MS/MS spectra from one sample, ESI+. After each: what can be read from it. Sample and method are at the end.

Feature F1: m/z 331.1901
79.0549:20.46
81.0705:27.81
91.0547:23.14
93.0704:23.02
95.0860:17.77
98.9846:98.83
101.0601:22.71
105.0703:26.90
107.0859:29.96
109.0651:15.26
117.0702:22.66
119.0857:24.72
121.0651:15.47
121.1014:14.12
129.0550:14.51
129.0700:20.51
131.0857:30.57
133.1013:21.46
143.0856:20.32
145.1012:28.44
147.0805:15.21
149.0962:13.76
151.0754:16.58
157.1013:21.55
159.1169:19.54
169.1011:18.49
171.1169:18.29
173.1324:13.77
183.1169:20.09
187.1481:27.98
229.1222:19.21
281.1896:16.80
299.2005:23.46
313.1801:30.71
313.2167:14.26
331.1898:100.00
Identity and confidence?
Ion formula C20H27O4+; adduct and structure open. Retention time: 9.3 min.
Assigned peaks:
  m/z 79.0549 C6H7+
  m/z 81.0705 C6H9+
  m/z 91.0547 C7H7+
  m/z 93.0704 C7H9+
  m/z 95.0860 C7H11+
  m/z 101.0601 C5H9O2+
  m/z 105.0703 C8H9+
  m/z 107.0859 C8H11+
  m/z 109.0651 C7H9O+
  m/z 117.0702 C9H9+
  m/z 119.0857 C9H11+
  m/z 121.0651 C8H9O+
  m/z 121.1014 C9H13+
  m/z 129.0550 C6H9O3+
  m/z 129.0700 C10H9+
  m/z 131.0857 C10H11+
  m/z 133.1013 C10H13+
  m/z 143.0856 C11H11+
  m/z 145.1012 C11H13+
  m/z 147.0805 C10H11O+
  m/z 149.0962 C10H13O+
  m/z 151.0754 C9H11O2+
  m/z 157.1013 C12H13+
  m/z 159.1169 C12H15+
  m/z 169.1011 C13H13+
  m/z 171.1169 C13H15+
  m/z 173.1324 C13H17+
  m/z 183.1169 C14H15+
  m/z 187.1481 C14H19+
  m/z 229.1222 C15H17O2+
  m/z 313.1801 C20H25O3+ (loss of H2O)
  m/z 331.1898 C20H27O4+ precursor

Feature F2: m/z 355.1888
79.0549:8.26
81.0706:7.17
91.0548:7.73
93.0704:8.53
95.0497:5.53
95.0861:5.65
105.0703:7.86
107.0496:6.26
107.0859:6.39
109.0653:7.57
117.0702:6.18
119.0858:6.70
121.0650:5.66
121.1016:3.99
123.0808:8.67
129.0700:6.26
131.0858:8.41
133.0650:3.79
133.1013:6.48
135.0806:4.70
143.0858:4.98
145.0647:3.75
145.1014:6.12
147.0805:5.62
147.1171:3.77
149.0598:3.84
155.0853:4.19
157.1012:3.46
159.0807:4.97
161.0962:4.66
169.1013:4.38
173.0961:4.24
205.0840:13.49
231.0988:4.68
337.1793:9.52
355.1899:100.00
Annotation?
Ion formula C22H27O4+; adduct and structure open. Retention time: 9.1 min.
Assigned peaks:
  m/z 79.0549 C6H7+
  m/z 81.0706 C6H9+
  m/z 91.0548 C7H7+
  m/z 93.0704 C7H9+
  m/z 95.0497 C6H7O+
  m/z 95.0861 C7H11+
  m/z 105.0703 C8H9+
  m/z 107.0496 C7H7O+
  m/z 107.0859 C8H11+
  m/z 109.0653 C7H9O+
  m/z 117.0702 C9H9+
  m/z 119.0858 C9H11+
  m/z 121.0650 C8H9O+
  m/z 121.1016 C9H13+
  m/z 123.0808 C8H11O+
  m/z 129.0700 C10H9+
  m/z 131.0858 C10H11+
  m/z 133.0650 C9H9O+
  m/z 133.1013 C10H13+
  m/z 135.0806 C9H11O+
  m/z 143.0858 C11H11+
  m/z 145.0647 C10H9O+
  m/z 145.1014 C11H13+
  m/z 147.0805 C10H11O+
  m/z 147.1171 C11H15+
  m/z 149.0598 C9H9O2+
  m/z 155.0853 C12H11+
  m/z 157.1012 C12H13+
  m/z 159.0807 C11H11O+
  m/z 161.0962 C11H13O+
  m/z 169.1013 C13H13+
  m/z 173.0961 C12H13O+
  m/z 337.1793 C22H25O3+ (loss of H2O)
  m/z 355.1899 C22H27O4+ precursor

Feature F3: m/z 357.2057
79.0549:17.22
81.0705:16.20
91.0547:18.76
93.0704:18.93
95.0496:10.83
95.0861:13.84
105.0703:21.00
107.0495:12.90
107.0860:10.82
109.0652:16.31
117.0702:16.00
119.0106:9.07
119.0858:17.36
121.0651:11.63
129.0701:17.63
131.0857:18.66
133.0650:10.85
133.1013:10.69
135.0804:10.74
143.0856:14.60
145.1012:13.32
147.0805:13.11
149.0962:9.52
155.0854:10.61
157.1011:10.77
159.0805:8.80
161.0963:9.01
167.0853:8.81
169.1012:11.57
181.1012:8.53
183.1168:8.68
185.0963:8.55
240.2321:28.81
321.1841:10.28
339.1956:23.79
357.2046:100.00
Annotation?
Ion formula C22H29O4+; adduct and structure open. Retention time: 9.1 min.
Assigned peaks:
  m/z 79.0549 C6H7+
  m/z 81.0705 C6H9+
  m/z 91.0547 C7H7+
  m/z 93.0704 C7H9+
  m/z 95.0496 C6H7O+
  m/z 95.0861 C7H11+
  m/z 105.0703 C8H9+
  m/z 107.0495 C7H7O+
  m/z 107.0860 C8H11+
  m/z 109.0652 C7H9O+
  m/z 117.0702 C9H9+
  m/z 119.0858 C9H11+
  m/z 121.0651 C8H9O+
  m/z 129.0701 C10H9+
  m/z 131.0857 C10H11+
  m/z 133.0650 C9H9O+
  m/z 133.1013 C10H13+
  m/z 135.0804 C9H11O+
  m/z 143.0856 C11H11+
  m/z 145.1012 C11H13+
  m/z 147.0805 C10H11O+
  m/z 149.0962 C10H13O+
  m/z 155.0854 C12H11+
  m/z 157.1011 C12H13+
  m/z 159.0805 C11H11O+
  m/z 161.0963 C11H13O+
  m/z 167.0853 C13H11+
  m/z 169.1012 C13H13+
  m/z 181.1012 C14H13+
  m/z 183.1168 C14H15+
  m/z 185.0963 C13H13O+
  m/z 339.1956 C22H27O3+ (loss of H2O)
  m/z 357.2046 C22H29O4+ precursor

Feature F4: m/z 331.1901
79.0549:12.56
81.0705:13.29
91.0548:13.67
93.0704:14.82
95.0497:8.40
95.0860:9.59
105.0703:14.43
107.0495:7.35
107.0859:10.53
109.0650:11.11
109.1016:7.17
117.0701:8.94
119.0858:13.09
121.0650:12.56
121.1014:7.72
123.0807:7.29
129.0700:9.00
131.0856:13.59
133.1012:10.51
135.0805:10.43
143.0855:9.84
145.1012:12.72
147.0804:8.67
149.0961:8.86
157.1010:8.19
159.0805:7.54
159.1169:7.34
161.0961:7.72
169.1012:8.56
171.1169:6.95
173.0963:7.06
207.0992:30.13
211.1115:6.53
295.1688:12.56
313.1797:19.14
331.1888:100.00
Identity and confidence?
Losses from the precursor: H2O to 313.1797, 2 H2O to 295.1688. Fragments with one fitting formula: 171.1169 C13H15+, 169.1012 C13H13+, 159.1169 C12H15+, 157.1010 C12H13+, 149.0961 C10H13O+, 145.1012 C11H13+, 143.0855 C11H11+, 135.0805 C9H11O+, 133.1012 C10H13+, 131.0856 C10H11+, 129.0700 C10H9+, 123.0807 C8H11O+, 121.1014 C9H13+, 121.0650 C8H9O+, 119.0858 C9H11+, 117.0701 C9H9+, 109.1016 C8H13+, 109.0650 C7H9O+, 107.0859 C8H11+, 107.0495 C7H7O+, 105.0703 C8H9+, 95.0860 C7H11+, 95.0497 C6H7O+, 93.0704 C7H9+, 91.0548 C7H7+, 81.0705 C6H9+, 79.0549 C6H7+. Often a marker: 91.0548 (benzyl or tropylium); isomers are possible. No formula scored well. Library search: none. Retention time: 9.1 min.

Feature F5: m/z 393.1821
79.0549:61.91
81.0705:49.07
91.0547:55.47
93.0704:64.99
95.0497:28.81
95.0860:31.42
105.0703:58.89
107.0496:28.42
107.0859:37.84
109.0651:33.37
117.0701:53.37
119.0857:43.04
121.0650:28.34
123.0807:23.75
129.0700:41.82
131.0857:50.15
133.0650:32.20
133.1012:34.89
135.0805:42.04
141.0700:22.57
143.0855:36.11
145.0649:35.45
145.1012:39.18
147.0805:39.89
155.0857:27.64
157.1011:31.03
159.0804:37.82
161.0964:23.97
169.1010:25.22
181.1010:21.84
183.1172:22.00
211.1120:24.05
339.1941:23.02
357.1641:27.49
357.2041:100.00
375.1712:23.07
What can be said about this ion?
Losses from the precursor: H2O to 375.1712. Fragments with one fitting formula: 169.1010 C13H13+, 157.1011 C12H13+, 155.0857 C12H11+, 145.1012 C11H13+, 143.0855 C11H11+, 141.0700 C11H9+, 135.0805 C9H11O+, 133.1012 C10H13+, 131.0857 C10H11+, 129.0700 C10H9+, 123.0807 C8H11O+, 121.0650 C8H9O+, 119.0857 C9H11+, 117.0701 C9H9+, 109.0651 C7H9O+, 107.0859 C8H11+, 107.0496 C7H7O+, 105.0703 C8H9+, 95.0860 C7H11+, 95.0497 C6H7O+, 93.0704 C7H9+, 91.0547 C7H7+, 81.0705 C6H9+, 79.0549 C6H7+. Often a marker: 91.0547 (benzyl or tropylium); isomers are possible. No formula scored well. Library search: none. Retention time: 9.3 min.

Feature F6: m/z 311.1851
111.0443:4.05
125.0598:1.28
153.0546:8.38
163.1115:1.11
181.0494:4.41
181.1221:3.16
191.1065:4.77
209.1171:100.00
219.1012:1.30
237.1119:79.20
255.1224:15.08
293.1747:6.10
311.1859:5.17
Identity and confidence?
C17H27O5+; most likely C17H26O5 as [M+H]+. No structure assigned. Retention time: 9.1 min.
Assigned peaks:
  m/z 111.0443 C6H7O2+
  m/z 153.0546 C8H9O3+
  m/z 181.0494 C9H9O4+
  m/z 191.1065 C12H15O2+
  m/z 209.1171 C12H17O3+
  m/z 237.1119 C13H17O4+ (loss of C4H10O)
  m/z 255.1224 C13H19O5+ (loss of C4H8)
  m/z 293.1747 C17H25O4+ (loss of H2O)
  m/z 311.1859 C17H27O5+ precursor

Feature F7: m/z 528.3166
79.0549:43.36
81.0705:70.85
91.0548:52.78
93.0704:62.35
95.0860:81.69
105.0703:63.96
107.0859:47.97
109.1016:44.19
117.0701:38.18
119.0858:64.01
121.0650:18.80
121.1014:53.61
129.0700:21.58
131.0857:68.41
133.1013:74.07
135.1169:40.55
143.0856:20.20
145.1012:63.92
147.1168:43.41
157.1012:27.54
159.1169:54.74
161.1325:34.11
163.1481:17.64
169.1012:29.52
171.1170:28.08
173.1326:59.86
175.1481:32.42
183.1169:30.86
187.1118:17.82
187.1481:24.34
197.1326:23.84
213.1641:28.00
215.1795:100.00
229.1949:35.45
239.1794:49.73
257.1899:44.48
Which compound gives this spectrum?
Best ion formula, uncertain: C27H46NO9+. Retention time: 9.6 min.
Assigned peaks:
  m/z 79.0549 C6H7+
  m/z 81.0705 C6H9+
  m/z 91.0548 C7H7+
  m/z 93.0704 C7H9+
  m/z 95.0860 C7H11+
  m/z 105.0703 C8H9+
  m/z 107.0859 C8H11+
  m/z 109.1016 C8H13+
  m/z 117.0701 C9H9+
  m/z 119.0858 C9H11+
  m/z 121.0650 C8H9O+
  m/z 121.1014 C9H13+
  m/z 129.0700 C10H9+
  m/z 131.0857 C10H11+
  m/z 133.1013 C10H13+
  m/z 135.1169 C10H15+
  m/z 143.0856 C11H11+
  m/z 145.1012 C11H13+
  m/z 147.1168 C11H15+
  m/z 157.1012 C12H13+
  m/z 159.1169 C12H15+
  m/z 161.1325 C12H17+
  m/z 163.1481 C12H19+
  m/z 169.1012 C13H13+
  m/z 171.1170 C13H15+
  m/z 173.1326 C13H17+
  m/z 175.1481 C13H19+
  m/z 183.1169 C14H15+
  m/z 187.1118 C13H15O+
  m/z 187.1481 C14H19+
  m/z 197.1326 C15H17+
  m/z 213.1641 C16H21+
  m/z 215.1795 C16H23+
  m/z 229.1949 C17H25+
  m/z 239.1794 C18H23+
  m/z 257.1899 C18H25O+

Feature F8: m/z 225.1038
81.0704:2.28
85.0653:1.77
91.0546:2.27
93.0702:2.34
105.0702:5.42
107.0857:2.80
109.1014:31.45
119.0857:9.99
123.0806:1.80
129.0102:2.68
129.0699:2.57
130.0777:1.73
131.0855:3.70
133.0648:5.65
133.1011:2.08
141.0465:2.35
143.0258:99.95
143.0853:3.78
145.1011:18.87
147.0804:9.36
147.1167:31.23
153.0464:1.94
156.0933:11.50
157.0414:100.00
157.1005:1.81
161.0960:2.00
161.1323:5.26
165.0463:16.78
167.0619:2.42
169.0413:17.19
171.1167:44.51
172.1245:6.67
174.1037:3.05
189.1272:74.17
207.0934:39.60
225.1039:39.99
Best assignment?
C13H18ClO+; most likely C13H17ClO as [M+H]+. No structure assigned. Retention time: 9.7 min.
Assigned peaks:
  m/z 105.0702 C8H9+
  m/z 109.1014 C8H13+
  m/z 119.0857 C9H11+
  m/z 133.0648 C9H9O+ (loss of C4H9Cl)
  m/z 143.0258 C7H8ClO+ (loss of C6H10)
  m/z 145.1011 C11H13+ (loss of C2H5ClO)
  m/z 147.0804 C10H11O+ (loss of C3H7Cl)
  m/z 147.1167 C11H15+ (loss of C2H3ClO)
  m/z 157.0414 C8H10ClO+ (loss of C5H8)
  m/z 161.1323 C12H17+ (loss of CHClO)
  m/z 165.0463 C10H10Cl+ (loss of C3H8O)
  m/z 169.0413 C9H10ClO+ (loss of C4H8)
  m/z 171.1167 C13H15+ (loss of H3ClO)
  m/z 189.1272 C13H17O+ (loss of HCl)
  m/z 207.0934 C13H16Cl+ (loss of H2O)
  m/z 225.1039 C13H18ClO+ precursor

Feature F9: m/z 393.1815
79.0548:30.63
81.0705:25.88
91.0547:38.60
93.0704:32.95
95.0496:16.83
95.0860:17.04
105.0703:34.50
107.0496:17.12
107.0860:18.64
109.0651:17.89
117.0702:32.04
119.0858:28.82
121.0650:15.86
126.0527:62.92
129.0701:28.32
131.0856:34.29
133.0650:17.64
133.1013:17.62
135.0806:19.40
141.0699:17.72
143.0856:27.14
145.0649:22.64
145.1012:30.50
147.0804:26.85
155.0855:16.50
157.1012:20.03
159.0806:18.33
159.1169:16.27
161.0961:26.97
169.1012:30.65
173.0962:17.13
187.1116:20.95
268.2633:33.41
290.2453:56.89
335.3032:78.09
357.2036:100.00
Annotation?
Fragments with one fitting formula: 169.1012 C13H13+, 159.1169 C12H15+, 157.1012 C12H13+, 155.0855 C12H11+, 145.1012 C11H13+, 143.0856 C11H11+, 141.0699 C11H9+, 135.0806 C9H11O+, 133.1013 C10H13+, 131.0856 C10H11+, 129.0701 C10H9+, 121.0650 C8H9O+, 119.0858 C9H11+, 117.0702 C9H9+, 109.0651 C7H9O+, 107.0860 C8H11+, 107.0496 C7H7O+, 105.0703 C8H9+, 95.0860 C7H11+, 95.0496 C6H7O+, 93.0704 C7H9+, 91.0547 C7H7+, 81.0705 C6H9+, 79.0548 C6H7+. Often a marker: 91.0547 (benzyl or tropylium); isomers are possible. No formula scored well. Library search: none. Retention time: 9.6 min.

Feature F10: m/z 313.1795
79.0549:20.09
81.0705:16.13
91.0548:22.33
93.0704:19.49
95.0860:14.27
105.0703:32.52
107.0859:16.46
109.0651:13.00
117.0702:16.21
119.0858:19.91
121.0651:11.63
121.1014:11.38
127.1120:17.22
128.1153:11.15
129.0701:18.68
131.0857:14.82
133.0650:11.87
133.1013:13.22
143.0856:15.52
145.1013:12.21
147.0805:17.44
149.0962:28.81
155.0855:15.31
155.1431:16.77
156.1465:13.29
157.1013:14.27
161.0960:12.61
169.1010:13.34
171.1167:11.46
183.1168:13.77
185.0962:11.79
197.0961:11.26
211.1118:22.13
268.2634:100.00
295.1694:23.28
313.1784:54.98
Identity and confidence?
Ion formula C20H25O3+; adduct and structure open. Retention time: 9.8 min.
Assigned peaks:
  m/z 79.0549 C6H7+
  m/z 81.0705 C6H9+
  m/z 91.0548 C7H7+
  m/z 93.0704 C7H9+
  m/z 95.0860 C7H11+
  m/z 105.0703 C8H9+
  m/z 107.0859 C8H11+
  m/z 109.0651 C7H9O+
  m/z 117.0702 C9H9+
  m/z 119.0858 C9H11+
  m/z 121.0651 C8H9O+
  m/z 121.1014 C9H13+
  m/z 127.1120 C8H15O+
  m/z 129.0701 C10H9+
  m/z 131.0857 C10H11+
  m/z 133.0650 C9H9O+
  m/z 133.1013 C10H13+
  m/z 143.0856 C11H11+
  m/z 145.1013 C11H13+
  m/z 147.0805 C10H11O+
  m/z 149.0962 C10H13O+
  m/z 155.0855 C12H11+
  m/z 155.1431 C10H19O+
  m/z 157.1013 C12H13+
  m/z 161.0960 C11H13O+
  m/z 169.1010 C13H13+
  m/z 171.1167 C13H15+
  m/z 183.1168 C14H15+
  m/z 185.0962 C13H13O+
  m/z 197.0961 C14H13O+
  m/z 211.1118 C15H15O+
  m/z 295.1694 C20H23O2+ (loss of H2O)
  m/z 313.1784 C20H25O3+ precursor

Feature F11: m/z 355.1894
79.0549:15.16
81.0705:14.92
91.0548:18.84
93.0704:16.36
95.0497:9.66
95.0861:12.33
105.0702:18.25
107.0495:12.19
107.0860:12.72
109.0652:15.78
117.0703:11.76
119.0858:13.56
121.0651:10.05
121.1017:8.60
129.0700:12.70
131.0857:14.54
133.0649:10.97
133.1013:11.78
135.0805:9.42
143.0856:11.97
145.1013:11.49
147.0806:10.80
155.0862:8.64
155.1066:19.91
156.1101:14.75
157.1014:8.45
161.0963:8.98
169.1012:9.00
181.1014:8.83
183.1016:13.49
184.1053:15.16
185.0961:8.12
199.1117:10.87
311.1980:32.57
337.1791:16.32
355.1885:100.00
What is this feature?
Best ion formula, uncertain: C20H28NaO4+. Retention time: 9.4 min.
Assigned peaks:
  m/z 79.0549 C6H7+
  m/z 81.0705 C6H9+
  m/z 91.0548 C7H7+
  m/z 93.0704 C7H9+
  m/z 95.0497 C6H7O+
  m/z 95.0861 C7H11+
  m/z 105.0702 C8H9+
  m/z 107.0495 C7H7O+
  m/z 107.0860 C8H11+
  m/z 109.0652 C7H9O+
  m/z 117.0703 C9H9+
  m/z 119.0858 C9H11+
  m/z 121.0651 C8H9O+
  m/z 121.1017 C9H13+
  m/z 129.0700 C10H9+
  m/z 131.0857 C10H11+
  m/z 133.0649 C9H9O+
  m/z 133.1013 C10H13+
  m/z 135.0805 C9H11O+
  m/z 143.0856 C11H11+
  m/z 145.1013 C11H13+
  m/z 147.0806 C10H11O+
  m/z 155.0862 C12H11+
  m/z 155.1066 C9H15O2+
  m/z 157.1014 C12H13+
  m/z 161.0963 C11H13O+
  m/z 169.1012 C13H13+
  m/z 181.1014 C14H13+
  m/z 183.1016 C10H15O3+
  m/z 185.0961 C13H13O+
  m/z 199.1117 C14H15O+
  m/z 311.1980 C19H28NaO2+ (loss of CO2)
  m/z 355.1885 C20H28NaO4+ precursor

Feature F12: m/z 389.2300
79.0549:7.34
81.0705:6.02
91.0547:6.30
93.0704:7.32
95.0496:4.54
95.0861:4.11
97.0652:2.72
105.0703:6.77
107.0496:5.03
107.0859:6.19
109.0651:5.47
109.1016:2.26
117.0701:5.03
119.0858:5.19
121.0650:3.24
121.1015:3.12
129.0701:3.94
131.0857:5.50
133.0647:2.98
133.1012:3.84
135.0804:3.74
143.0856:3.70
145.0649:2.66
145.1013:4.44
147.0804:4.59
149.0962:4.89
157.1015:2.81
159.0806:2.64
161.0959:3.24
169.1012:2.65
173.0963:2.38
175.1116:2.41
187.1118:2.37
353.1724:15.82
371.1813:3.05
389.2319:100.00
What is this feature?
Best ion formula, uncertain: C21H34NaO5+. This ion alone may not settle the call. Retention time: 9.2 min.
Assigned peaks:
  m/z 79.0549 C6H7+
  m/z 81.0705 C6H9+
  m/z 91.0547 C7H7+
  m/z 93.0704 C7H9+
  m/z 95.0496 C6H7O+
  m/z 95.0861 C7H11+
  m/z 97.0652 C6H9O+
  m/z 105.0703 C8H9+
  m/z 107.0496 C7H7O+
  m/z 107.0859 C8H11+
  m/z 109.0651 C7H9O+
  m/z 109.1016 C8H13+
  m/z 117.0701 C9H9+
  m/z 119.0858 C9H11+
  m/z 121.0650 C8H9O+
  m/z 121.1015 C9H13+
  m/z 129.0701 C10H9+
  m/z 131.0857 C10H11+
  m/z 133.0647 C9H9O+
  m/z 133.1012 C10H13+
  m/z 135.0804 C9H11O+
  m/z 143.0856 C11H11+
  m/z 145.0649 C10H9O+
  m/z 145.1013 C11H13+
  m/z 147.0804 C10H11O+
  m/z 149.0962 C10H13O+
  m/z 157.1015 C12H13+
  m/z 159.0806 C11H11O+
  m/z 161.0959 C11H13O+
  m/z 169.1012 C13H13+
  m/z 173.0963 C12H13O+
  m/z 175.1116 C12H15O+
  m/z 187.1118 C13H15O+
  m/z 389.2319 C21H34NaO5+ precursor

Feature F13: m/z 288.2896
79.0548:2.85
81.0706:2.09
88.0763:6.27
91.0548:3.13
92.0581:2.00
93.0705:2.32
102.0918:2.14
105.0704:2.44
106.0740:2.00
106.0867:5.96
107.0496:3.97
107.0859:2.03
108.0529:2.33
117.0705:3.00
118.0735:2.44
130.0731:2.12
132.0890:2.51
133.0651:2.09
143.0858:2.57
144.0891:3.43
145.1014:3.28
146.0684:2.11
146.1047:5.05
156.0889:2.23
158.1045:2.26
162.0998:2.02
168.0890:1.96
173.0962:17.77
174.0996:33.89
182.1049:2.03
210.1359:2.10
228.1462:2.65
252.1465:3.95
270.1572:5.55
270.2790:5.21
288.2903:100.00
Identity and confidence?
C17H38NO2+; most likely C17H34O2 as [M+NH4]+. No structure assigned. Retention time: 9.4 min.

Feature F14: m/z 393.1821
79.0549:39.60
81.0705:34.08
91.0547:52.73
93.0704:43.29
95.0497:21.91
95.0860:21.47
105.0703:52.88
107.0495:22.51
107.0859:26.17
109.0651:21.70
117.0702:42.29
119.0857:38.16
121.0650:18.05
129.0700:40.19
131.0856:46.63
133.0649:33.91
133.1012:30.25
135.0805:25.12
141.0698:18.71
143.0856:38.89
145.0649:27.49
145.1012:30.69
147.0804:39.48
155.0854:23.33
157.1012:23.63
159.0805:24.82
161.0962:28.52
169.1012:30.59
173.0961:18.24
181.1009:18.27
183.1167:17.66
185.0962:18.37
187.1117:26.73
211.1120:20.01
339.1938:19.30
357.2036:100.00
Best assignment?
Fragments with one fitting formula: 169.1012 C13H13+, 157.1012 C12H13+, 155.0854 C12H11+, 145.1012 C11H13+, 143.0856 C11H11+, 141.0698 C11H9+, 135.0805 C9H11O+, 133.1012 C10H13+, 131.0856 C10H11+, 129.0700 C10H9+, 121.0650 C8H9O+, 119.0857 C9H11+, 117.0702 C9H9+, 109.0651 C7H9O+, 107.0859 C8H11+, 107.0495 C7H7O+, 105.0703 C8H9+, 95.0860 C7H11+, 95.0497 C6H7O+, 93.0704 C7H9+, 91.0547 C7H7+, 81.0705 C6H9+, 79.0549 C6H7+. Often a marker: 91.0547 (benzyl or tropylium); isomers are possible. No formula scored well. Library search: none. Retention time: 9.5 min.

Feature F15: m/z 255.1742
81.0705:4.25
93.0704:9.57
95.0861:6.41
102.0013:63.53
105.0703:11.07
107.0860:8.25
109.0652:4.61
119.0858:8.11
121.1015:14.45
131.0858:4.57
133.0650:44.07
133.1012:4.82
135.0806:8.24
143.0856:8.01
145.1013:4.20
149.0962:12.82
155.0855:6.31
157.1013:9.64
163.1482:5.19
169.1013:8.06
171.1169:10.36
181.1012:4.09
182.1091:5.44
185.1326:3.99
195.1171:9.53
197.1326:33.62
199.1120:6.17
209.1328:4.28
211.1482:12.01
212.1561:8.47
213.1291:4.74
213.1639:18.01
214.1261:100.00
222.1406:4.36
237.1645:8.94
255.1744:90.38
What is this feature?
Ion formula C18H23O+; adduct and structure open. Retention time: 9.4 min.

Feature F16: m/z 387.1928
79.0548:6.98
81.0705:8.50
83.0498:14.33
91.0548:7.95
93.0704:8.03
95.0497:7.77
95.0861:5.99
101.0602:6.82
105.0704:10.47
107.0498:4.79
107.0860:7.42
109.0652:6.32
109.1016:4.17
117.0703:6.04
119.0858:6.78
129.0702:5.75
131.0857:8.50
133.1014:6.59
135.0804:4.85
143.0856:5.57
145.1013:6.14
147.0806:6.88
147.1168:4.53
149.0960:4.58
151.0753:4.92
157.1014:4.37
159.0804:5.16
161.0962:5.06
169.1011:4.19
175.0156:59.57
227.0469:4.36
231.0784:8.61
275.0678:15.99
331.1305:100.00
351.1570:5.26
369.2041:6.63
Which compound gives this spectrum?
Best ion formula, uncertain: C21H32KO4+. This ion alone may not settle the call. Retention time: 9.6 min.
Assigned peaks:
  m/z 79.0548 C6H7+
  m/z 81.0705 C6H9+
  m/z 83.0498 C5H7O+
  m/z 91.0548 C7H7+
  m/z 93.0704 C7H9+
  m/z 95.0497 C6H7O+
  m/z 95.0861 C7H11+
  m/z 101.0602 C5H9O2+
  m/z 105.0704 C8H9+
  m/z 107.0498 C7H7O+
  m/z 107.0860 C8H11+
  m/z 109.0652 C7H9O+
  m/z 109.1016 C8H13+
  m/z 117.0703 C9H9+
  m/z 119.0858 C9H11+
  m/z 129.0702 C10H9+
  m/z 131.0857 C10H11+
  m/z 133.1014 C10H13+
  m/z 135.0804 C9H11O+
  m/z 143.0856 C11H11+
  m/z 145.1013 C11H13+
  m/z 147.0806 C10H11O+
  m/z 147.1168 C11H15+
  m/z 149.0960 C10H13O+
  m/z 151.0753 C9H11O2+
  m/z 157.1014 C12H13+
  m/z 159.0804 C11H11O+
  m/z 161.0962 C11H13O+
  m/z 169.1011 C13H13+
  m/z 175.0156 C8H8KO2+
  m/z 227.0469 C12H12KO2+
  m/z 231.0784 C12H16KO2+
  m/z 275.0678 C13H16KO4+
  m/z 331.1305 C17H24KO4+ (loss of C4H8)

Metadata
Species named by the depositors: Lingulodinium
Instrument: Q Exactive
Study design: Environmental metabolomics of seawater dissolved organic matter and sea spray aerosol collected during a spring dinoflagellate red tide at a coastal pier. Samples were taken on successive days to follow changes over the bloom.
Setting: coastal pier, red tide bloom
Method: positive mode
Material: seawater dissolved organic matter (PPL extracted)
Title: Environmental Metabolomics from Red Tide, Spring 2020 at Scripps Pier (San Diego, Southern California), TOM + SSA
